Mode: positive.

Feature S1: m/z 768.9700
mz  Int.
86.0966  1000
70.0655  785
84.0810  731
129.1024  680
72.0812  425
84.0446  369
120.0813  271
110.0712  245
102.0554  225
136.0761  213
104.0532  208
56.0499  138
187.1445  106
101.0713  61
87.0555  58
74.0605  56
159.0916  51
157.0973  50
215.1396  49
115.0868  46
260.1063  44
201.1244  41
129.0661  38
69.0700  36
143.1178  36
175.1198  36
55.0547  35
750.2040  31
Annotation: By mass alone: 159.0916 C10H11N2+, 136.0761 C8H10NO+, 120.0813 C8H10N+, 110.0712 C5H8N3+, 102.0554 C4H8NO2+, 101.0713 C4H9N2O+, 87.0555 C3H7N2O+, 86.0966 C5H12N+, 84.0810 C5H10N+, 84.0446 C4H6NO+, 74.0605 C3H8NO+, 72.0812 C4H10N+, 70.0655 C4H8N+, 56.0499 C3H6N+. Commonly read as 136.0761 (tyrosine immonium), 120.0813 (phenylalanine immonium), 110.0712 (histidine immonium), though other structures fit. Elutes at 4.3 min.

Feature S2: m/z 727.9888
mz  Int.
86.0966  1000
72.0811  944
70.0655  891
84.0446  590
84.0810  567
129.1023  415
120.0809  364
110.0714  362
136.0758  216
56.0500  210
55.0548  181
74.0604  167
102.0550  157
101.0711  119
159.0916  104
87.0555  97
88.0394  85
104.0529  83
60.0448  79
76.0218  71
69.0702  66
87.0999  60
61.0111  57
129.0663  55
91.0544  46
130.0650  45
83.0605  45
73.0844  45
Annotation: By mass alone: 159.0916 C10H11N2+, 120.0809 C8H10N+, 102.0550 C4H8NO2+, 101.0711 C4H9N2O+, 88.0394 C3H6NO2+, 87.0555 C3H7N2O+, 86.0966 C5H12N+, 84.0810 C5H10N+, 84.0446 C4H6NO+, 74.0604 C3H8NO+, 72.0811 C4H10N+, 70.0655 C4H8N+, 69.0702 C5H9+, 60.0448 C2H6NO+, 56.0500 C3H6N+, 55.0548 C4H7+. Commonly read as 120.0809 (phenylalanine immonium), 86.0966 (leucine or isoleucine immonium), 84.0810 (lysine or pipecolate immonium), though other structures fit. Elutes at 4.5 min.

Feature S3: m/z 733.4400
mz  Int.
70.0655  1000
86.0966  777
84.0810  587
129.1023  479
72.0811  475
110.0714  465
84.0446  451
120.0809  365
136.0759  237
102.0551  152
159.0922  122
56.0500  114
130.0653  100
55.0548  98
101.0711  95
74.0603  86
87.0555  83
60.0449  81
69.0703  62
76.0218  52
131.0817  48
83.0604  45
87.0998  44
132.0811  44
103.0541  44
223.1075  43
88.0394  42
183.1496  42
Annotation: By mass alone: 159.0922 C10H11N2+, 130.0653 C9H8N+, 120.0809 C8H10N+, 102.0551 C4H8NO2+, 101.0711 C4H9N2O+, 87.0555 C3H7N2O+, 86.0966 C5H12N+, 84.0810 C5H10N+, 84.0446 C4H6NO+, 74.0603 C3H8NO+, 72.0811 C4H10N+, 70.0655 C4H8N+, 69.0703 C5H9+, 60.0449 C2H6NO+, 56.0500 C3H6N+, 55.0548 C4H7+. Commonly read as 120.0809 (phenylalanine immonium), 86.0966 (leucine or isoleucine immonium), 84.0810 (lysine or pipecolate immonium), though other structures fit. Elutes at 4.6 min.

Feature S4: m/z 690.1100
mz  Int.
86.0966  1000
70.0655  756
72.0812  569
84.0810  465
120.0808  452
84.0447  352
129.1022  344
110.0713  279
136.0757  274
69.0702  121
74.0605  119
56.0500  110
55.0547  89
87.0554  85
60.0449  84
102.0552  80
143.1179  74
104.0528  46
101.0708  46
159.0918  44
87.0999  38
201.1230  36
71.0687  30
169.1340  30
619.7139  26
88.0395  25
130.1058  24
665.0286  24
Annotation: By mass alone: 120.0808 C8H10N+, 102.0552 C4H8NO2+, 87.0554 C3H7N2O+, 86.0966 C5H12N+, 84.0810 C5H10N+, 84.0447 C4H6NO+, 74.0605 C3H8NO+, 72.0812 C4H10N+, 70.0655 C4H8N+, 69.0702 C5H9+, 60.0449 C2H6NO+, 56.0500 C3H6N+, 55.0547 C4H7+. Commonly read as 120.0808 (phenylalanine immonium), 86.0966 (leucine or isoleucine immonium), 84.0810 (lysine or pipecolate immonium), though other structures fit. Elutes at 4.9 min.

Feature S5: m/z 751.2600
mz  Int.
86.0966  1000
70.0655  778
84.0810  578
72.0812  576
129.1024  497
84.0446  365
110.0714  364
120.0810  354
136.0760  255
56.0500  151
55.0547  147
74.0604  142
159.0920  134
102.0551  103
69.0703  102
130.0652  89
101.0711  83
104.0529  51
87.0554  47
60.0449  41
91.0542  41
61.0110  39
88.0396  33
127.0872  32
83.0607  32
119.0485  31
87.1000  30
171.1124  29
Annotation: Candidate ion formulas, none certain: C22H47N4O24+ (98% of fragment height). Assuming C22H47N4O24+: assigned ions: 159.0920 C10H11N2+, 136.0760 C8H10NO+, 130.0652 C9H8N+, 129.1024 C6H13N2O+, 120.0810 C8H10N+, 110.0714 C5H8N3+, 102.0551 C4H8NO2+, 101.0711 C4H9N2O+, 91.0542 C7H7+, 87.0554 C3H7N2O+, 86.0966 C5H12N+, 84.0810 C5H10N+, 84.0446 C4H6NO+, 74.0604 C3H8NO+, 72.0812 C4H10N+, 70.0655 C4H8N+, 69.0703 C5H9+, 60.0449 C2H6NO+, 56.0500 C3H6N+, 55.0547 C4H7+. Elutes at 5.0 min.

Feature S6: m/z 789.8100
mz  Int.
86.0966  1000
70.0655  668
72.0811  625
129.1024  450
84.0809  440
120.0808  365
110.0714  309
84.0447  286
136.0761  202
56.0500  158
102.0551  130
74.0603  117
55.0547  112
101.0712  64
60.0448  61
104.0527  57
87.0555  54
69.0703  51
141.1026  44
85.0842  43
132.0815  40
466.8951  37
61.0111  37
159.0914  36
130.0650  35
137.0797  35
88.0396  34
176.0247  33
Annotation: By mass alone: 136.0761 C8H10NO+, 120.0808 C8H10N+, 102.0551 C4H8NO2+, 101.0712 C4H9N2O+, 87.0555 C3H7N2O+, 86.0966 C5H12N+, 84.0809 C5H10N+, 84.0447 C4H6NO+, 74.0603 C3H8NO+, 72.0811 C4H10N+, 70.0655 C4H8N+, 69.0703 C5H9+, 60.0448 C2H6NO+, 56.0500 C3H6N+, 55.0547 C4H7+. Commonly read as 136.0761 (tyrosine immonium), 120.0808 (phenylalanine immonium), 86.0966 (leucine or isoleucine immonium), though other structures fit. Elutes at 5.4 min.

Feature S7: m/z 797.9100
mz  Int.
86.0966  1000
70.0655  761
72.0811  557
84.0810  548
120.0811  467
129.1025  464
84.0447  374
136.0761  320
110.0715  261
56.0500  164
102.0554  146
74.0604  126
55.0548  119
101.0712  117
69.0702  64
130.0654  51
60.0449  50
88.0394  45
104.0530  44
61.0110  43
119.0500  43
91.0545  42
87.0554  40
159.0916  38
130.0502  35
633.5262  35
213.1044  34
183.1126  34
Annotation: By mass alone: 136.0761 C8H10NO+, 130.0654 C9H8N+, 120.0811 C8H10N+, 102.0554 C4H8NO2+, 101.0712 C4H9N2O+, 86.0966 C5H12N+, 84.0810 C5H10N+, 84.0447 C4H6NO+, 74.0604 C3H8NO+, 72.0811 C4H10N+, 70.0655 C4H8N+, 69.0702 C5H9+, 60.0449 C2H6NO+, 56.0500 C3H6N+, 55.0548 C4H7+. Commonly read as 136.0761 (tyrosine immonium), 120.0811 (phenylalanine immonium), 86.0966 (leucine or isoleucine immonium), though other structures fit. Elutes at 5.4 min.

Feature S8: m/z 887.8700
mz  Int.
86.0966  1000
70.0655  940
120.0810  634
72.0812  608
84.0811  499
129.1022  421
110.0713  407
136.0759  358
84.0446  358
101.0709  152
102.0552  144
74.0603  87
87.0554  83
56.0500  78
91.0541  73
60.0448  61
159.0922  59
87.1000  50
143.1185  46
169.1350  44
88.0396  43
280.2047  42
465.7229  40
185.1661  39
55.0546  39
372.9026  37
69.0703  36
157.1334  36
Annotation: By mass alone: 159.0922 C10H11N2+, 120.0810 C8H10N+, 110.0713 C5H8N3+, 102.0552 C4H8NO2+, 101.0709 C4H9N2O+, 91.0541 C7H7+, 87.0554 C3H7N2O+, 86.0966 C5H12N+, 84.0811 C5H10N+, 84.0446 C4H6NO+, 74.0603 C3H8NO+, 72.0812 C4H10N+, 70.0655 C4H8N+, 60.0448 C2H6NO+, 56.0500 C3H6N+. Commonly read as 120.0810 (phenylalanine immonium), 110.0713 (histidine immonium), 86.0966 (leucine or isoleucine immonium), though other structures fit. Elutes at 5.5 min.

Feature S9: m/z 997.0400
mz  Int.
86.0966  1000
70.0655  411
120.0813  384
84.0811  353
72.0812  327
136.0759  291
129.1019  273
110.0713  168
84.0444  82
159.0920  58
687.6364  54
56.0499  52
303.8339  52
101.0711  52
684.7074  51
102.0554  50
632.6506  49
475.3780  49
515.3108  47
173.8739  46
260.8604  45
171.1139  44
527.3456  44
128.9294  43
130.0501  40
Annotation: By mass alone: 159.0920 C10H11N2+, 120.0813 C8H10N+, 110.0713 C5H8N3+, 102.0554 C4H8NO2+, 101.0711 C4H9N2O+, 86.0966 C5H12N+, 84.0811 C5H10N+, 84.0444 C4H6NO+, 72.0812 C4H10N+, 70.0655 C4H8N+, 56.0499 C3H6N+. Commonly read as 120.0813 (phenylalanine immonium), 110.0713 (histidine immonium), 86.0966 (leucine or isoleucine immonium), though other structures fit. Elutes at 5.9 min.

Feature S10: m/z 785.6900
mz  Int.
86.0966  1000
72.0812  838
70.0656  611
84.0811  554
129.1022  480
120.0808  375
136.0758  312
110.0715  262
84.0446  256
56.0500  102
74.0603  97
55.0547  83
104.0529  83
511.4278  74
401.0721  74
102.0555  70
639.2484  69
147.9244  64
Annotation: By mass alone: 120.0808 C8H10N+, 102.0555 C4H8NO2+, 86.0966 C5H12N+, 84.0811 C5H10N+, 84.0446 C4H6NO+, 74.0603 C3H8NO+, 72.0812 C4H10N+, 70.0656 C4H8N+, 56.0500 C3H6N+, 55.0547 C4H7+. Commonly read as 120.0808 (phenylalanine immonium), 86.0966 (leucine or isoleucine immonium), 84.0811 (lysine or pipecolate immonium), though other structures fit. Elutes at 6.1 min.

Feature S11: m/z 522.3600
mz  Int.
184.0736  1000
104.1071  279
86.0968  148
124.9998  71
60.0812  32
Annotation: By mass alone: 104.1071 C5H14NO+, 86.0968 C5H12N+. Commonly read as 104.1071 (choline), though other structures fit. Candidate ion formulas, none certain: C33H48NO4+ (70% of fragment height). Elutes at 6.2 min.

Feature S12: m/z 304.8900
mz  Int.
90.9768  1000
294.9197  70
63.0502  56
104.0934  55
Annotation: Likely inorganic or metal-containing ion. Elutes at 9.0 min.

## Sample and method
Source: Mus musculus
Mass spectrometer: Q Exactive
Method: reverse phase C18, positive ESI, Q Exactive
Extract: methanol-water (1:1)
Material: esophagus
Data set: ABX 3D Mouse Plates 1-16
